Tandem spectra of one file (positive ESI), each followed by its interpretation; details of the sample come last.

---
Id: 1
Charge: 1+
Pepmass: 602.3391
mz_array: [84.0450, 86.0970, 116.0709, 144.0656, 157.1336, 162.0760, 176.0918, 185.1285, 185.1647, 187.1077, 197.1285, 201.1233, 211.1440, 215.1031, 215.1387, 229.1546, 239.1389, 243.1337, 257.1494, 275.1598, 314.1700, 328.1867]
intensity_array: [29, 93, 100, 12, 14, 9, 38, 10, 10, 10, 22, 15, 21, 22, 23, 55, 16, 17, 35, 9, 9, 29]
annotation: ["C4H6NO+", "C5H12N+", "C5H10NO2+", "C6H10NO3+", "C8H17N2O+", "C6H12NO4+", "C7H14NO4+", "C9H17N2O2+", "C10H21N2O+", "C8H15N2O3+", "C10H17N2O2+", "C9H17N2O3+", "C11H19N2O2+", "C9H15N2O4+", "C10H19N2O3+", "C11H21N2O3+", "C12H19N2O3+", "C11H19N2O4+", "C12H21N2O4+", "C12H23N2O5+", null, "C15H26N3O5+"]
-> Ion formula probably C27H48N5O10+. The call may need more than this one scan. Eluted at 5.1 min.
Structure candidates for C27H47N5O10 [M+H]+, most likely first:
O=C1CCC(=O)N(O)CCCCCNC(=O)CCC(=O)N(O)CCCCCOC(=O)CCC(=O)N(O)CCCCCN1, p=0.18
none of these, p=0.82

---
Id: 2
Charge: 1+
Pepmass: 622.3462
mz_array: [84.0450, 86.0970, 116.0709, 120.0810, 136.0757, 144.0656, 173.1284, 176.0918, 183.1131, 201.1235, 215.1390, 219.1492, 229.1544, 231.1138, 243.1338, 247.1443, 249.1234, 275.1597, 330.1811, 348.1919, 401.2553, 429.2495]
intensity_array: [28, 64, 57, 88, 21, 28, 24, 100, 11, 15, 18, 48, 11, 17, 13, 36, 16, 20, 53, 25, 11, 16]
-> Fragments with one fitting formula: 173.1284 C8H17N2O2+, 144.0656 C6H10NO3+, 136.0757 C8H10NO+, 120.0810 C8H10N+, 116.0709 C5H10NO2+, 86.0970 C5H12N+, 84.0450 C4H6NO+. Often a marker: 136.0757 (tyrosine immonium), 120.0810 (phenylalanine immonium), 86.0970 (leucine or isoleucine immonium); isomers are possible. No confident formula. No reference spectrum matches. Eluted at 5.4 min.

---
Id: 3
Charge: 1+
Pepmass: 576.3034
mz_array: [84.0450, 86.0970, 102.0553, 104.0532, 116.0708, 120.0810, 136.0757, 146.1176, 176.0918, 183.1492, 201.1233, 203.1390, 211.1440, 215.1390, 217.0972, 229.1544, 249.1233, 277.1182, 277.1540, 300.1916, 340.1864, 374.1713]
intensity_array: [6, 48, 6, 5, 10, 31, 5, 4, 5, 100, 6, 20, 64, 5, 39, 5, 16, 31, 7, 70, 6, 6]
annotation: ["C4H6NO+", "C5H12N+", "C4H8NO2+", null, "C5H10NO2+", "C8H10N+", "C8H10NO+", "C7H16NO2+", "C7H14NO4+", "C10H19N2O+", "C9H17N2O3+", "C9H19N2O3+", "C11H19N2O2+", "C10H19N2O3+", "C12H13N2O2+", "C11H21N2O3+", "C13H17N2O3+", "C14H17N2O4+", null, "C14H26N3O4+", "C16H26N3O5+", "C19H24N3O5+"]
-> Likely formula C28H41N5O8 ([M+H]+, ion C28H42N5O8+). Eluted at 5.3 min.

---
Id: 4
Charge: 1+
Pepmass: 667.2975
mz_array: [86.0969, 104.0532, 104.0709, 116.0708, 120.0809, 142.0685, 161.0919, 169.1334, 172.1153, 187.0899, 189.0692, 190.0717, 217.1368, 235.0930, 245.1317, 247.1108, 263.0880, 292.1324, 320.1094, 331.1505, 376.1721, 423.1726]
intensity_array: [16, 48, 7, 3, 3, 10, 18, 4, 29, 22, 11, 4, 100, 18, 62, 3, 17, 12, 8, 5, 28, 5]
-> Fragments with one fitting formula: 161.0919 C6H13N2O3+, 104.0709 C4H10NO2+, 86.0969 C5H12N+. Often a marker: 86.0969 (leucine or isoleucine immonium); isomers are possible. No confident formula. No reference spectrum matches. Eluted at 5.1 min.

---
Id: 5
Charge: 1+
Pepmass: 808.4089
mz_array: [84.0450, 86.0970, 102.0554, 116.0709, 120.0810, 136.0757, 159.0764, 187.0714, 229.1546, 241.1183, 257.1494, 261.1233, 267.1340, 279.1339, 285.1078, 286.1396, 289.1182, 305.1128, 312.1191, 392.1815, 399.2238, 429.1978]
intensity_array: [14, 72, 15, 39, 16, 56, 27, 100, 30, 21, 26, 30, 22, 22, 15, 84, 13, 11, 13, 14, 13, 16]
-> Fragments with one fitting formula: 159.0764 C6H11N2O3+, 136.0757 C8H10NO+, 120.0810 C8H10N+, 116.0709 C5H10NO2+, 102.0554 C4H8NO2+, 86.0970 C5H12N+, 84.0450 C4H6NO+. Often a marker: 136.0757 (tyrosine immonium), 120.0810 (phenylalanine immonium), 86.0970 (leucine or isoleucine immonium); isomers are possible. No confident formula. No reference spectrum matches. Eluted at 5.3 min.

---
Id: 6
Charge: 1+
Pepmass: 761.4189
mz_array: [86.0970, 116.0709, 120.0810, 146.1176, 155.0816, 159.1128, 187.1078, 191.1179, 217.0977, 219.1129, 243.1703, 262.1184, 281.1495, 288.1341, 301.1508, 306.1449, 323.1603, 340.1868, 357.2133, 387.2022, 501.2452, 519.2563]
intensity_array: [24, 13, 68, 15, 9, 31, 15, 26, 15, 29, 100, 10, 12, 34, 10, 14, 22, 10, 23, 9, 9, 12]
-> Fragments with one fitting formula: 159.1128 C7H15N2O2+, 155.0816 C7H11N2O2+, 146.1176 C7H16NO2+, 120.0810 C8H10N+, 116.0709 C5H10NO2+, 86.0970 C5H12N+. Often a marker: 120.0810 (phenylalanine immonium), 86.0970 (leucine or isoleucine immonium); isomers are possible. No confident formula. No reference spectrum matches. Eluted at 5.2 min.

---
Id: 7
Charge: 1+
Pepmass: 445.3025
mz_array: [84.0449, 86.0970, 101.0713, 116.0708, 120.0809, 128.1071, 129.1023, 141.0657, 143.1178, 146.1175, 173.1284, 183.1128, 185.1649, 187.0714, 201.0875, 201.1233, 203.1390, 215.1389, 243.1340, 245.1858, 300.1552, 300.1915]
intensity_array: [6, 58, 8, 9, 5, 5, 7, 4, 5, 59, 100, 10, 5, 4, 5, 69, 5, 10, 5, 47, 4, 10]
annotation: ["C4H6NO+", "C5H12N+", "C4H9N2O+", "C5H10NO2+", "C8H10N+", "C7H14NO+", "C6H13N2O+", null, "C7H15N2O+", "C7H16NO2+", "C8H17N2O2+", "C9H15N2O2+", "C10H21N2O+", null, "C8H13N2O4+", "C9H17N2O3+", "C9H19N2O3+", "C10H19N2O3+", "C11H19N2O4+", "C12H25N2O3+", null, "C14H26N3O4+"]
-> Likely formula C21H40N4O6 ([M+H]+, ion C21H41N4O6+). This scan alone may not settle the call. Eluted at 5.2 min.

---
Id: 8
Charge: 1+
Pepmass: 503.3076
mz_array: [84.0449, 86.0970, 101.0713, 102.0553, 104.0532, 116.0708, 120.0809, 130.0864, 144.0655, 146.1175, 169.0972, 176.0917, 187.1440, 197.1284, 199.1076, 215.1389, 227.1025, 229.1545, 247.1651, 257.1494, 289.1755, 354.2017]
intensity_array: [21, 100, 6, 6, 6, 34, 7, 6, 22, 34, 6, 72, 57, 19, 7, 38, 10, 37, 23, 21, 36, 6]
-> Fragments with one fitting formula: 169.0972 C8H13N2O2+, 146.1175 C7H16NO2+, 144.0655 C6H10NO3+, 130.0864 C6H12NO2+, 120.0809 C8H10N+, 116.0708 C5H10NO2+, 102.0553 C4H8NO2+, 101.0713 C4H9N2O+, 86.0970 C5H12N+, 84.0449 C4H6NO+. Often a marker: 86.0970 (leucine or isoleucine immonium), 84.0449 (glutamate or glutamine fragment); isomers are possible. Tentative formulas, best first: C23H43N4O8+ (100% of fragment height). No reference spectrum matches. Eluted at 5.2 min.

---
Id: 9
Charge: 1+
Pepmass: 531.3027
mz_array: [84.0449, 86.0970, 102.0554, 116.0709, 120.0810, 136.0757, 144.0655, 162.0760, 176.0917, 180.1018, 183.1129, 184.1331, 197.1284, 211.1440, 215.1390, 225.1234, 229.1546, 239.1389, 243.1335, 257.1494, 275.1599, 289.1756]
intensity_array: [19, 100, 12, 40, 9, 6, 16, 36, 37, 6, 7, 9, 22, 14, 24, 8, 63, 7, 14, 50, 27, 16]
annotation: ["C4H6NO+", "C5H12N+", "C4H8NO2+", "C5H10NO2+", "C8H10N+", "C8H10NO+", "C6H10NO3+", "C6H12NO4+", "C7H14NO4+", "C10H14NO2+", "C9H15N2O2+", "C10H18NO2+", "C10H17N2O2+", "C11H19N2O2+", "C10H19N2O3+", "C11H17N2O3+", "C11H21N2O3+", "C12H19N2O3+", "C11H19N2O4+", "C12H21N2O4+", "C12H23N2O5+", "C13H25N2O5+"]
-> Likely formula C24H42N4O9 ([M+H]+, ion C24H43N4O9+). Eluted at 5.1 min.

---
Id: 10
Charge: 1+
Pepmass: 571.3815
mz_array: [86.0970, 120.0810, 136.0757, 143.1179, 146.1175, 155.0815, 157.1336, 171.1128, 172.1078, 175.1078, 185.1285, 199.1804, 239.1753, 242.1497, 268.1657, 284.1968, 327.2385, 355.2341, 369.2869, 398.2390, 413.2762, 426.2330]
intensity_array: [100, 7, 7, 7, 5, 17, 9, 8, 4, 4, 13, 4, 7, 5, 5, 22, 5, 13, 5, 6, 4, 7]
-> Fragments with one fitting formula: 171.1128 C8H15N2O2+, 157.1336 C8H17N2O+, 155.0815 C7H11N2O2+, 143.1179 C7H15N2O+, 136.0757 C8H10NO+, 120.0810 C8H10N+, 86.0970 C5H12N+. Often a marker: 86.0970 (leucine or isoleucine immonium); isomers are possible. Tentative formulas, best first: C27H51N6O7+ (92% of fragment height). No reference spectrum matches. Eluted at 5.2 min.

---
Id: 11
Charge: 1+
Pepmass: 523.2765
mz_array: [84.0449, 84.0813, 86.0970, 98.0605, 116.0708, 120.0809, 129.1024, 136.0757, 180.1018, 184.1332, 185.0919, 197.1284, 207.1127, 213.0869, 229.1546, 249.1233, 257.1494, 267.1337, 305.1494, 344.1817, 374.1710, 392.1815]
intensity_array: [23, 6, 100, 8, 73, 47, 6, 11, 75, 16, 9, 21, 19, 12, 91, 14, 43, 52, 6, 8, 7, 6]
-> Fragments with one fitting formula: 136.0757 C8H10NO+, 129.1024 C6H13N2O+, 120.0809 C8H10N+, 116.0708 C5H10NO2+, 98.0605 C5H8NO+, 86.0970 C5H12N+, 84.0813 C5H10N+, 84.0449 C4H6NO+. Often a marker: 120.0809 (phenylalanine immonium), 86.0970 (leucine or isoleucine immonium), 84.0449 (glutamate or glutamine fragment); isomers are possible. Tentative formulas, best first: C25H39N4O8+ (100% of fragment height). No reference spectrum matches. Eluted at 5.2 min.

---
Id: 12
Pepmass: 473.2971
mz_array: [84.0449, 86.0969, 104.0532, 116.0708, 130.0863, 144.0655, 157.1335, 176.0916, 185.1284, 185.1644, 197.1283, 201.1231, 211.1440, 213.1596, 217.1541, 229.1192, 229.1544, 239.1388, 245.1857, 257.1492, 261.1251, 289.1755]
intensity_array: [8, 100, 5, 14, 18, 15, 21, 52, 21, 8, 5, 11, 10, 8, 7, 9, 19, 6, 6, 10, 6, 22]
annotation: ["C4H6NO+", "C5H12N+", null, "C5H10NO2+", "C6H12NO2+", "C6H10NO3+", "C8H17N2O+", "C7H14NO4+", "C9H17N2O2+", "C10H21N2O+", "C10H17N2O2+", "C9H17N2O3+", "C11H19N2O2+", "C11H21N2O2+", "C10H21N2O3+", "C10H17N2O4+", "C11H21N2O3+", "C12H19N2O3+", "C12H25N2O3+", "C12H21N2O4+", null, "C13H25N2O5+"]
-> Likely formula C22H40N4O7 ([M+H]+, ion C22H41N4O7+). This scan alone may not settle the call. Eluted at 5.1 min.

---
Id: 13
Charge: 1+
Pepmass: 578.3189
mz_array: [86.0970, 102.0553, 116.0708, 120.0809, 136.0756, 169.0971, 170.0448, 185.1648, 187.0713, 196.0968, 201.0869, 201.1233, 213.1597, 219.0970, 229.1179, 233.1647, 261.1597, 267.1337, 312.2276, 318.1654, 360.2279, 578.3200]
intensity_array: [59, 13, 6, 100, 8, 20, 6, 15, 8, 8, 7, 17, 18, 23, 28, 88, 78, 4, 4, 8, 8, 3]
annotation: ["C5H12N+", "C4H8NO2+", "C5H10NO2+", "C8H10N+", "C8H10NO+", "C8H13N2O2+", "C7H8NO4+", "C10H21N2O+", "C7H11N2O4+", "C10H14NO3+", "C8H13N2O4+", "C9H17N2O3+", "C11H21N2O2+", "C8H15N2O5+", "C10H17N2O4+", "C14H21N2O+", "C15H21N2O2+", null, null, null, "C20H30N3O3+", "precursor"]
-> Likely formula C28H43N5O8 ([M+H]+, ion C28H44N5O8+). This scan alone may not settle the call. Eluted at 5.2 min.

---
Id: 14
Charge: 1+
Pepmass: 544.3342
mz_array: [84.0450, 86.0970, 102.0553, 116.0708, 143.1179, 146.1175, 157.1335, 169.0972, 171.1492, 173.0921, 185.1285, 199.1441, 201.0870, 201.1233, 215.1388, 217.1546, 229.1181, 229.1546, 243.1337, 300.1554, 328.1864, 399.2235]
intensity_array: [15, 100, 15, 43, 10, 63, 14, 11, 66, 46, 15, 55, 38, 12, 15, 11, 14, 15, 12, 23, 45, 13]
annotation: ["C4H6NO+", "C5H12N+", "C4H8NO2+", "C5H10NO2+", "C7H15N2O+", "C7H16NO2+", "C8H17N2O+", "C8H13N2O2+", "C9H19N2O+", "C7H13N2O3+", "C9H17N2O2+", "C10H19N2O2+", "C8H13N2O4+", "C9H17N2O3+", "C10H19N2O3+", "C10H21N2O3+", "C10H17N2O4+", "C11H21N2O3+", "C11H19N2O4+", "C13H22N3O5+", "C15H26N3O5+", "C18H31N4O6+"]
-> Ion formula probably C25H46N5O8+. The call may need more than this one scan. Eluted at 5.3 min.

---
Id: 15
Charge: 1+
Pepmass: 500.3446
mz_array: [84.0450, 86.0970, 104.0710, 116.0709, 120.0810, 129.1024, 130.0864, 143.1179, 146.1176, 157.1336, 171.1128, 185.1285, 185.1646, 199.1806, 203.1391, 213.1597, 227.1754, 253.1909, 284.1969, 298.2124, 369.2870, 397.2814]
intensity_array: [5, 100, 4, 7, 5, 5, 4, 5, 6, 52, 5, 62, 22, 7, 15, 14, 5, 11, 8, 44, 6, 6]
annotation: ["C4H6NO+", "C5H12N+", null, "C5H10NO2+", "C8H10N+", "C6H13N2O+", "C6H12NO2+", "C7H15N2O+", "C7H16NO2+", "C8H17N2O+", "C8H15N2O2+", "C9H17N2O2+", "C10H21N2O+", "C11H23N2O+", "C9H19N2O3+", "C11H21N2O2+", "C12H23N2O2+", "C14H25N2O2+", "C14H26N3O3+", "C15H28N3O3+", "C19H37N4O3+", "C20H37N4O4+"]
-> Likely formula C24H45N5O6 ([M+H]+, ion C24H46N5O6+). Eluted at 5.3 min.

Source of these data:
Source given for the study: environmental samples
Acquired on: Q Exactive
Extract: PPL solid-phase extraction
Method: positive mode
Material: seawater dissolved organic matter
Dataset: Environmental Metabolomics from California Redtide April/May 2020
